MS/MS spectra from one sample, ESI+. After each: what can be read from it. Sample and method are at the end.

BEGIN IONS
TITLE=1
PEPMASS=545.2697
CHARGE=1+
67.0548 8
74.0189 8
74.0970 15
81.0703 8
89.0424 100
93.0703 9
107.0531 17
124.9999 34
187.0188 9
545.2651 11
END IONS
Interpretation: Fragments with one fitting formula: 93.0703 C7H9+, 81.0703 C6H9+, 74.0970 C4H12N+, 67.0548 C5H7+. Retention time: 9.4 min.

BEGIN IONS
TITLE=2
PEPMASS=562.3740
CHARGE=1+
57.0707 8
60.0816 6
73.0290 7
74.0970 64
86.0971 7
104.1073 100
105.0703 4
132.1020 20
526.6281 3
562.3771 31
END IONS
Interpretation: [M+H]+ of C32H51NO7; probably LDGCC 22:6, CCC=CCC=CCC=CCC=CCC=CCC=CCCC(=O)OCC(O)COC(OCC[N+](C)(C)C)C(=O)[O-] or a near isomer. Confidence 0.85. Retention time: 9.4 min.
Annotated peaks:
- 57.0707: C4H9+
- 60.0816: C3H10N+
- 73.0290: C3H5O2+
- 74.0970: C4H12N+
- 86.0971: C5H12N+
- 104.1073: C5H14NO+
- 132.1020: C6H14NO2+
- 562.3771: C32H52NO7+ precursor
Possible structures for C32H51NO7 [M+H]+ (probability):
- LDGCC 22:6, CCC=CCC=CCC=CCC=CCC=CCC=CCCC(=O)OCC(O)COC(OCC[N+](C)(C)C)C(=O)[O-], p=0.47
- CCC=CCC=CCC=CCC=CCC=CCC=CCCC(=O)OC(CO)COC(OCC[N+](C)(C)C)C(=O)[O-] (in silico), p=0.04
- something else, p=0.49

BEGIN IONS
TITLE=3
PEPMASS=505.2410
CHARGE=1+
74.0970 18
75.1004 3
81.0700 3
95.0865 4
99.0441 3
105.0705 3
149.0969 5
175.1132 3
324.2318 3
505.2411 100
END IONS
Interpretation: Fragments with one fitting formula: 149.0969 C10H13O+, 105.0705 C8H9+, 99.0441 C5H7O2+, 81.0700 C6H9+, 74.0970 C4H12N+. Retention time: 8.7 min.

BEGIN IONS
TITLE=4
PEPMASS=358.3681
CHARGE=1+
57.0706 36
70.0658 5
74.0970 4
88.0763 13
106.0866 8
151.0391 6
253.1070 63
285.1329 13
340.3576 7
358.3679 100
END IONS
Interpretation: Ion C22H48NO2+, likely [M+H]+ of C22H47NO2; structure open. Retention time: 9.7 min.

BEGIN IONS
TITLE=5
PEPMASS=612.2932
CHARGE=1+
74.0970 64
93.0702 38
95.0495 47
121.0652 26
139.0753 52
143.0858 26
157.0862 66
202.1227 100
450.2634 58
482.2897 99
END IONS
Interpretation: Tentative formulas, best first: C30H47NO10P+ (93% of fragment height); C35H43NNaO7+ (89% of fragment height). If right, neutral C30H46NO10P, [M+H]+. If C30H47NO10P+: fragment formulas: 450.2634 C21H41NO7P+, 202.1227 C13H16NO+, 157.0862 C8H13O3+, 143.0858 C11H11+, 139.0753 C8H11O2+, 121.0652 C8H9O+, 95.0495 C6H7O+, 93.0702 C7H9+, 74.0970 C4H12N+. Retention time: 9.4 min.

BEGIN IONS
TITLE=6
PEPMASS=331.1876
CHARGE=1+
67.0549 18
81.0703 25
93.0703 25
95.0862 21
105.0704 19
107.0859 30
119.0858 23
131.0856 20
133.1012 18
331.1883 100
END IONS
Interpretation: Ion C18H28NaO4+, likely [M+Na]+ of C18H28O4; structure open. Another ion of the same compound would help confirm this. Confidence 0.76. Retention time: 9.8 min.
Annotated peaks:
- 67.0549: C5H7+
- 81.0703: C6H9+
- 93.0703: C7H9+
- 95.0862: C7H11+
- 105.0704: C8H9+
- 107.0859: C8H11+
- 119.0858: C9H11+
- 131.0856: C10H11+
- 133.1012: C10H13+
- 331.1883: C18H28NaO4+ precursor

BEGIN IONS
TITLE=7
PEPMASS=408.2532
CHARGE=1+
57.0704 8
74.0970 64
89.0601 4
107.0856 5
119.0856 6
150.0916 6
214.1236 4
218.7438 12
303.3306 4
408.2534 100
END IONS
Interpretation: Tentative composition C26H34NO3+. Confidence 0.64. Retention time: 9.4 min.
Annotated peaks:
- 57.0704: C4H9+
- 74.0970: C4H12N+
- 107.0856: C8H11+
- 119.0856: C9H11+
- 150.0916: C9H12NO+
- 214.1236: C14H16NO+
- 408.2534: C26H34NO3+ precursor
Possible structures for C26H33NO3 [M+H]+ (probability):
- endiandramide B, rel-, CC(C)CNC(=O)C1C2C=CC3C1CC1C(CCCc4ccc5c(c4)OCO5)C2C31, p=0.17
- something else, p=0.83

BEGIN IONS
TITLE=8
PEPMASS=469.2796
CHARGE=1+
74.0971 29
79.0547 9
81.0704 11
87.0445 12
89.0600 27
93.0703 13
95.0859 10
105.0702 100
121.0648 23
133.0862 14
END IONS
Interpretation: Tentative composition C25H41O8+. Confidence 0.66. Retention time: 9.1 min.
Annotated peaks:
- 79.0547: C6H7+
- 81.0704: C6H9+
- 87.0445: C4H7O2+
- 89.0600: C4H9O2+
- 93.0703: C7H9+
- 95.0859: C7H11+
- 105.0702: C8H9+
- 121.0648: C8H9O+
- 133.0862: C6H13O3+

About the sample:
Source given for the study: environmental samples
Mass spectrometer: Q Exactive HF
Preparation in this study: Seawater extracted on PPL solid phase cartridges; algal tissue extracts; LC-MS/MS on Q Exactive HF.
Extract: PPL solid phase extraction
Setting: kelp forest site 1
Material: seawater dissolved organic matter
Water position: Benthos
Title: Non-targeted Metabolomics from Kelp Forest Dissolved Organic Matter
